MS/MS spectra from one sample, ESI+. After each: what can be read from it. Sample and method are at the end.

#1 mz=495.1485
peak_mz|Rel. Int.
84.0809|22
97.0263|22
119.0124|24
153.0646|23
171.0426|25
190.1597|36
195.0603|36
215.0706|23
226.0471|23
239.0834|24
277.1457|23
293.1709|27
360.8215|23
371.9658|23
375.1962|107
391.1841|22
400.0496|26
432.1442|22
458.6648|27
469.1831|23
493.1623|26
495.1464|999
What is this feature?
Losses from the precursor: C12H20O10 to 171.0426. Fragments with one fitting formula: 84.0809 C5H10N+. Observed at 2.3 min.

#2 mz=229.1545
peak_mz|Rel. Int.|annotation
81.0741|61|
86.0958|546|C5H12N+ (loss of C6H9NO3)
92.9994|89|
114.9708|35|
116.0703|999|C5H10NO2+ (loss of C6H11NO)
117.0748|59|
125.0609|59|
129.0687|47|
129.1019|50|C6H13N2O+ (loss of C5H8O2)
144.1022|73|C7H14NO2+ (loss of C4H7NO)
160.0063|49|
161.0463|50|
163.9388|49|
199.0839|70|
208.0250|47|
212.0376|54|
227.1996|45|
229.1548|884|C11H21N2O3+ precursor
Identity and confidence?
C11H21N2O3+; most likely C11H20N2O3 as [M+H]+. No structure assigned. Class: Carboxylic acids and derivatives. A better scan would help confirm this. (p = 0.93). Observed at 1.8 min.
Chance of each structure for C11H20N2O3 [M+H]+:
- H-Ile-Pro-OH, CCC(C)C(N)C(=O)N1CCCC1C(=O)O 0.17
- Leucylproline, CC(C)CC(N)C(=O)N1CCCC1C(=O)O 0.13
- none of these 0.70

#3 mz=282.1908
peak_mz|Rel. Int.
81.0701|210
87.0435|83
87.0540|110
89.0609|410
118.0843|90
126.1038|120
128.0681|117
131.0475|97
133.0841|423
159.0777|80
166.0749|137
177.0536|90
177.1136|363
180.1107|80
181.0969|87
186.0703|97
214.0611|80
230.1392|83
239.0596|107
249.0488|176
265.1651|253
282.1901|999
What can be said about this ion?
Composition C12H28NO6+; not identified further. A better scan would help confirm this. Observed at 2.4 min.

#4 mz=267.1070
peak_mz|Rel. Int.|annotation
84.0806|47|
87.0432|241|C4H7O2+ (loss of C6H12O6)
103.0384|999|C4H7O3+ (loss of C6H12O5)
103.0748|366|C5H11O2+ (loss of C5H8O6)
119.0725|324|
120.0747|85|
121.0505|46|
129.0521|49|
133.0862|163|
145.0527|47|
147.0641|246|C6H11O4+ (loss of C4H8O4)
161.0796|49|
163.1041|92|
174.0958|58|
204.9850|63|
207.0620|46|
209.1382|87|
221.1003|432|
224.0873|61|
237.0425|58|
250.1446|58|
253.1330|188|
What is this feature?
Best ion formula, uncertain: C10H19O8+. (p = 0.61). Observed at 1.7 min.
Chance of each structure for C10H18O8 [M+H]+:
- COC(=O)OCCOCCOCCOC(=O)OC 0.14
- O=C(COCCOCC(=O)OCCO)OCCO 0.05
- none of these 0.81

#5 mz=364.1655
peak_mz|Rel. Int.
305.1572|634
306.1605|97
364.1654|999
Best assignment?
Best ion formula, uncertain: C21H22N3O3+. A better scan would help confirm this. Observed at 2.4 min.

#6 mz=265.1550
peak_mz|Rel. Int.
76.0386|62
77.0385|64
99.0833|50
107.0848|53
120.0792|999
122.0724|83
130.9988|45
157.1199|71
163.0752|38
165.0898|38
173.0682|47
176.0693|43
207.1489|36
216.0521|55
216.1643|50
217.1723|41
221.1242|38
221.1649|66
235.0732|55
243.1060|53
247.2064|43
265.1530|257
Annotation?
Composition C14H21N2O3+; not identified further. A better scan would help confirm this. Observed at 2.1 min.

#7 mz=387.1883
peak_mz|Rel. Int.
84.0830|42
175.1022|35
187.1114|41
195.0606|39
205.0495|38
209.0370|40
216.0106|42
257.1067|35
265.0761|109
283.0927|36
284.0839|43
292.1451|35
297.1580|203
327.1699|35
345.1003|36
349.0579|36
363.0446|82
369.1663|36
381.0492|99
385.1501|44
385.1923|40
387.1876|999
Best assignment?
Unassigned. Observed at 2.2 min.

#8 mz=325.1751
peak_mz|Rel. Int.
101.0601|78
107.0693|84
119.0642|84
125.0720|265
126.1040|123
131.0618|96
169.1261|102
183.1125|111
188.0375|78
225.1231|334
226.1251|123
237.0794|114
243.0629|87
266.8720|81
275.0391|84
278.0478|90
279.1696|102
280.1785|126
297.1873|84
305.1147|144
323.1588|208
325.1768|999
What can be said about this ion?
Losses from the precursor: CH2O2 to 279.1696. Fragments with one fitting formula: 107.0693 C4H11O3+, 101.0601 C5H9O2+. Observed at 2.0 min.

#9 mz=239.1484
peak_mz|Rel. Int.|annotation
89.0592|889|C4H9O2+ from *CCOCCO
98.0577|116|
113.0749|66|
118.0740|73|
122.0968|106|
133.0860|664|
142.1819|56|
165.0069|113|
165.0311|120|
168.9292|76|
177.1121|202|
186.9981|80|
195.1211|146|
208.0197|53|
222.0805|63|
239.1475|999|C10H23O6+ precursor
What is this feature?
[M+H]+ of C10H22O6, probably pentaethylene glycol, OCCOCCOCCOCCOCCO. Class: Organooxygen compounds. A better scan would help confirm this. (p = 0.86). Observed at 1.7 min.
Chance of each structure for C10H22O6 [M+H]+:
- pentaethylene glycol, OCCOCCOCCOCCOCCO 0.86
- none of these 0.14

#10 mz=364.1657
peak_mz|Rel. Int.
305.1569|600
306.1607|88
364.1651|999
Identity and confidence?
Best ion formula, uncertain: C21H22N3O3+. A better scan would help confirm this. Observed at 2.3 min.

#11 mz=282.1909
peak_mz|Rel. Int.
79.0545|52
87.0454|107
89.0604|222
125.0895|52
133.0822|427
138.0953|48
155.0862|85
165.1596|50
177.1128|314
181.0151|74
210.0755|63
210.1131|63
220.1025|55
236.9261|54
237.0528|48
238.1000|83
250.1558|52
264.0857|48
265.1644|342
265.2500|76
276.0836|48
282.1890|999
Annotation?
Best ion formula, uncertain: C12H28NO6+. Observed at 2.4 min.

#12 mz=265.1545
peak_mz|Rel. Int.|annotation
87.0450|55|
94.0764|54|
120.0555|61|
120.0805|999|C8H10N+ (loss of C6H11NO3)
123.0739|44|
125.0624|38|
128.0719|55|
133.0860|40|
162.0601|63|
174.9731|57|
184.9186|46|
190.1293|46|
214.9981|42|
217.1283|55|
219.0408|65|
223.1220|71|
233.0847|46|
233.1040|54|
237.1269|57|
246.0160|57|
248.0899|65|
265.1571|387|C14H21N2O3+ precursor
What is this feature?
C14H21N2O3+; most likely C14H20N2O3 as [M+H]+. No structure assigned. (p = 0.72). Observed at 2.1 min.

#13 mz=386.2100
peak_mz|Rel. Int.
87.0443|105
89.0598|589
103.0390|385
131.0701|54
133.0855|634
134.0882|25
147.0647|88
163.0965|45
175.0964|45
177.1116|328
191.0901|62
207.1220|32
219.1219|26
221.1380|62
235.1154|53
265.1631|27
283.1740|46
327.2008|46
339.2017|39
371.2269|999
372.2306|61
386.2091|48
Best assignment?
Probably not a sample metabolite as such: magnesium adduct ion, MgC13H34N2O9+. (p = 0.74). Observed at 2.5 min.

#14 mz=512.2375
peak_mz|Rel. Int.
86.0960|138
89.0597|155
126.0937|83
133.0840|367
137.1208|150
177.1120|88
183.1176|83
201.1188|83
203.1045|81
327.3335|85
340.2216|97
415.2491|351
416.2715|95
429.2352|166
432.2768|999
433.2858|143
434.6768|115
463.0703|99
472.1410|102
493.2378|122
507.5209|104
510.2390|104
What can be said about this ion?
Best ion formula, uncertain: C18H42NO13S+. A better scan would help confirm this. Observed at 2.4 min.

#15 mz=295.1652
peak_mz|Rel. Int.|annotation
118.0624|51|
119.0499|55|C8H7O+ (loss of C7H16N2O3)
129.0981|62|
133.0739|88|
134.0820|69|C5H12NO3+ (loss of C10H11NO)
136.0751|398|C8H10NO+ (loss of C7H13NO3)
147.1104|50|
150.0929|100|
160.0753|62|C10H10NO+ (loss of C5H13NO3)
176.1470|51|
180.0887|46|C9H12N2O2+•
181.0992|58|
193.1360|57|
195.1133|134|C10H15N2O2+ (loss of C5H8O2)
204.1111|79|
211.0836|45|C10H13NO4+•
244.1684|67|
262.0628|57|
276.1025|50|
278.1480|57|
293.1490|65|
295.1660|999|C15H23N2O4+ precursor
What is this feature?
C15H23N2O4+; most likely C15H22N2O4 as [M+H]+. No structure assigned. (p = 0.78). Observed at 2.2 min.

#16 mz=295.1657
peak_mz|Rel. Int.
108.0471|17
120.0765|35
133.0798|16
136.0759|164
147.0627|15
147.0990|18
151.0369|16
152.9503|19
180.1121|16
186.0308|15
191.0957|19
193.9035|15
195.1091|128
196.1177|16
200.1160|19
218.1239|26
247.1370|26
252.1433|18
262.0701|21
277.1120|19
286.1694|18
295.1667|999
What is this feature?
Composition C15H23N2O4+; not identified further. A better scan would help confirm this. Observed at 2.2 min.

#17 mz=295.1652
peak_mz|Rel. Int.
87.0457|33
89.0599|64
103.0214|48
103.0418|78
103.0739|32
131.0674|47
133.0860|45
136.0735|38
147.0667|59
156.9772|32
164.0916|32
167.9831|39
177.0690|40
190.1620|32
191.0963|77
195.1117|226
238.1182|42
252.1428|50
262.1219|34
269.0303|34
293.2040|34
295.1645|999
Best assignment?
Best ion formula, uncertain: C15H23N2O4+. Observed at 2.2 min.

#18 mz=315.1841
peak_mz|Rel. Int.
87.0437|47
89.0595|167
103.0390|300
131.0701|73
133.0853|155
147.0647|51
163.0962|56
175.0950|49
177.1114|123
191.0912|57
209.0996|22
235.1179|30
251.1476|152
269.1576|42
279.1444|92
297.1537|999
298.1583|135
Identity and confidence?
Probably not a sample metabolite as such: magnesium adduct ion, MgC15H31O3S+. (p = 0.50). Observed at 2.1 min.

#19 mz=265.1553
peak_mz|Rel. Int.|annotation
118.0869|39|
120.0805|999|C8H10N+ (loss of C6H11NO3)
121.0873|92|
123.0841|27|
127.0365|33|
132.0818|44|
145.0904|43|
168.0815|42|C12H10N+ (loss of C2H11NO3)
175.0591|33|
181.0847|28|
185.1685|32|
191.0174|39|
192.0010|32|
194.0733|39|
207.0943|36|
213.9867|32|
219.1523|80|
220.1439|36|
229.1469|49|
247.0193|43|
247.1471|58|
265.1539|240|C14H21N2O3+ precursor
Best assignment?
C14H21N2O3+; most likely C14H20N2O3 as [M+H]+. No structure assigned. A better scan would help confirm this. (p = 0.84). Observed at 2.1 min.
Chance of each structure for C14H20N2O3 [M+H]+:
- Phenylalanylvaline, CC(C)C(NC(=O)C(N)Cc1ccccc1)C(=O)O 0.11
- none of these 0.89

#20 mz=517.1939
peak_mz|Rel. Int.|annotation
79.0574|101|
137.8944|91|
195.1158|81|C15H15+
219.1317|98|
256.0951|88|
267.0837|91|
279.1371|86|
306.1728|78|
310.1463|78|
332.2042|96|
342.9189|91|
362.1420|78|
382.6641|81|
421.2073|209|
422.1903|76|
427.1732|78|
437.2348|999|C18H38NaO10+ (loss of SO3)
439.2508|78|
462.7187|98|
480.0443|86|
483.2438|151|
505.2426|83|
Which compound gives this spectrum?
Best ion formula, uncertain: C18H38NaO13S+. Another ion of the same compound would help confirm this. (p = 0.57). Observed at 2.4 min.

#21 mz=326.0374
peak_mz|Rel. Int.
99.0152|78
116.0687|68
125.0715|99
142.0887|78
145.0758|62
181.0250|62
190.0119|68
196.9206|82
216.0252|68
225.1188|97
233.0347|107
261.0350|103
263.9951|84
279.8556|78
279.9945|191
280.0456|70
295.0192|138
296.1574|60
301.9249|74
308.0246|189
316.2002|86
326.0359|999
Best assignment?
[M+H]+ of C11H11N5O3S2, probably Urothion, CSc1c(C(O)CO)sc2nc3nc(N)[nH]c(=O)c3nc12. Observed at 2.0 min.

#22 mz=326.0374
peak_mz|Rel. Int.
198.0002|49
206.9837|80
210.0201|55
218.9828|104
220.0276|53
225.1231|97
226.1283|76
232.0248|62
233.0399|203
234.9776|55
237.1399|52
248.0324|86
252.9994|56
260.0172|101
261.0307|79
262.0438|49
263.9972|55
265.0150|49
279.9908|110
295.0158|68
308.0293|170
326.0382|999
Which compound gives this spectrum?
Best ion formula, uncertain: C11H12N5O3S2+. Observed at 2.0 min.

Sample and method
Organism or sample type: Homo sapiens
Instrument: maXis impact HD
Run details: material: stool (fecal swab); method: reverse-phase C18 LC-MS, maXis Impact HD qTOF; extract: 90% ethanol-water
Study: American Gut Phase 1 - Metabolomics
